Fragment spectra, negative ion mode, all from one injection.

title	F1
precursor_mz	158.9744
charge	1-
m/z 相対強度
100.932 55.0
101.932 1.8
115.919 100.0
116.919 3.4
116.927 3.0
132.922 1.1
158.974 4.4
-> Reads as inorganic or metal-containing ion. Confidence 0.80. Eluted at 5.3 min. CE 21.5.

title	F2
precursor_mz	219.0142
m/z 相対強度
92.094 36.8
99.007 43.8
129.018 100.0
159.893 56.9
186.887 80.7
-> Reads as inorganic or metal-containing ion. This scan alone may not settle the call. Confidence 0.78. Eluted at 5.4 min. CE 21.5.

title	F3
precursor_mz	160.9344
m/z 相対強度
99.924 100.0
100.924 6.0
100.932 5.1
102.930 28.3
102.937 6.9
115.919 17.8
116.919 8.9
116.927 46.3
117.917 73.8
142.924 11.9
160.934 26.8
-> Reads as inorganic or metal-containing ion. Confidence 0.80. The spectrum may be mixed. Eluted at 5.3 min. CE 21.5.

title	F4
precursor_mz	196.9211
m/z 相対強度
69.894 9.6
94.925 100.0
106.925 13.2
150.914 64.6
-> Reads as inorganic or metal-containing ion. This scan alone may not settle the call. Confidence 0.78. Eluted at 5.4 min. CE 21.5.

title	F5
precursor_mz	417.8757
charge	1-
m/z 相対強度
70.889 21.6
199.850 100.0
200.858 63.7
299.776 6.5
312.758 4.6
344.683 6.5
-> Reads as inorganic or metal-containing ion. Confidence 0.80. Eluted at 5.3 min. CE 21.5.

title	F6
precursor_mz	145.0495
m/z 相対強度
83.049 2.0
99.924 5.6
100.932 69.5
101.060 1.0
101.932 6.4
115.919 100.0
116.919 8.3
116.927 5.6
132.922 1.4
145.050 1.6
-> Reads as inorganic or metal-containing ion. Confidence 0.80. The spectrum may be mixed. Eluted at 5.4 min. CE 21.5.

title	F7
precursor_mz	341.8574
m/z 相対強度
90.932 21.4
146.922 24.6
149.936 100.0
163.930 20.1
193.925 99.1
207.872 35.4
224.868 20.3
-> Reads as inorganic or metal-containing ion. Confidence 0.80. Eluted at 5.4 min. CE 21.5.

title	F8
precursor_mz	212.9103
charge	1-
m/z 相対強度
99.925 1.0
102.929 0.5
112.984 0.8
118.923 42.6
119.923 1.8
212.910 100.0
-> Reads as inorganic or metal-containing ion. Confidence 0.80. Eluted at 5.4 min. CE 21.5.

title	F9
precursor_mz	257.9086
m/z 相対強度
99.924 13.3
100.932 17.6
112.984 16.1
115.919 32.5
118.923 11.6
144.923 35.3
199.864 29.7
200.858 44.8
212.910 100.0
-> Reads as inorganic or metal-containing ion. Confidence 0.80. Eluted at 5.4 min. CE 21.5.

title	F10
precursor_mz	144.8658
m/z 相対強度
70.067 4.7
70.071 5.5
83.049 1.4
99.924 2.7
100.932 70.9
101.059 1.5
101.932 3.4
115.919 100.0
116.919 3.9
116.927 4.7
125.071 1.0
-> Reads as inorganic or metal-containing ion. Confidence 0.80. The spectrum may be mixed. Eluted at 5.4 min. CE 21.5.

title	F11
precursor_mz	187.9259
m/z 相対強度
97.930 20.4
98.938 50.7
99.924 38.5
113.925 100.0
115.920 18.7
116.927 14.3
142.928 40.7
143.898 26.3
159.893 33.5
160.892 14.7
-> Reads as inorganic or metal-containing ion. Confidence 0.80. Eluted at 5.3 min. CE 21.5.

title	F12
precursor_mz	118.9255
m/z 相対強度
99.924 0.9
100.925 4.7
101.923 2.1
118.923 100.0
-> Reads as inorganic or metal-containing ion. Confidence 0.80. Eluted at 5.3 min. CE 21.5.

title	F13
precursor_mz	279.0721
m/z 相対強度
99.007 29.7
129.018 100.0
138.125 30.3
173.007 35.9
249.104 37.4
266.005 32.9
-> Ion formula C10H15O9-; adduct and structure open. This scan alone may not settle the call. Eluted at 5.3 min. CE 21.5.

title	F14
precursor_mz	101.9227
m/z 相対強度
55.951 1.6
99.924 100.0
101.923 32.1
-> Reads as inorganic or metal-containing ion. This scan alone may not settle the call. Confidence 0.78. The spectrum may be mixed. Eluted at 5.4 min. CE 21.5.

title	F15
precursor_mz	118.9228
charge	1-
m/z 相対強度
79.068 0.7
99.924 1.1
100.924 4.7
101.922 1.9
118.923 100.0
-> Reads as inorganic or metal-containing ion. Confidence 0.80. Eluted at 5.4 min. CE 21.5.

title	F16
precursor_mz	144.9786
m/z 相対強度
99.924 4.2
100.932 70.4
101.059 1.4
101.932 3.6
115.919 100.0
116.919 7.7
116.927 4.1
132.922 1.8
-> Reads as inorganic or metal-containing ion. Confidence 0.80. The spectrum may be mixed. Eluted at 5.4 min. CE 21.5.

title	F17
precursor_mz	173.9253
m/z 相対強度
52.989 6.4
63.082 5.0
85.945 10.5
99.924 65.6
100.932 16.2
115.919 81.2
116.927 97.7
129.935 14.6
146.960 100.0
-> Reads as inorganic or metal-containing ion. Confidence 0.80. Eluted at 5.4 min. CE 21.5.

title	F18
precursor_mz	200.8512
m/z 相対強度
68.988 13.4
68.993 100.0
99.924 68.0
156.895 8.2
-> Reads as inorganic or metal-containing ion. This scan alone may not settle the call. Confidence 0.78. The spectrum may be mixed. Eluted at 5.4 min. CE 21.5.

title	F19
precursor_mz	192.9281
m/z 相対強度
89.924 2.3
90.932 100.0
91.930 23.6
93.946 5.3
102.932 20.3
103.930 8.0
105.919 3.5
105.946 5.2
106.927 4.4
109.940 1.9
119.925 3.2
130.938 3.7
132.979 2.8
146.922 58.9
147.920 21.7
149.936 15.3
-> Reads as inorganic or metal-containing ion. Confidence 0.80. Eluted at 5.4 min. CE 21.5.

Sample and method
Organism or sample type: Solanum lycopersicum
Mass spectrometer: Thermo Q Exactive Plus Orbitrap
Preparation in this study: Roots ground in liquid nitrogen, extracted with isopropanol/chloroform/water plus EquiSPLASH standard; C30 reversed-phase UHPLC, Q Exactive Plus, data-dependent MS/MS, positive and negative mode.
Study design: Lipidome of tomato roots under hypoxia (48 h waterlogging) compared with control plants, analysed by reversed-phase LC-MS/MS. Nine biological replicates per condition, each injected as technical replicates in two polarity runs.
Strain: Moneymaker
Material: roots
Method: C30 reversed phase, negative mode
Treatment: hypoxia (48 h waterlogging)
Extract: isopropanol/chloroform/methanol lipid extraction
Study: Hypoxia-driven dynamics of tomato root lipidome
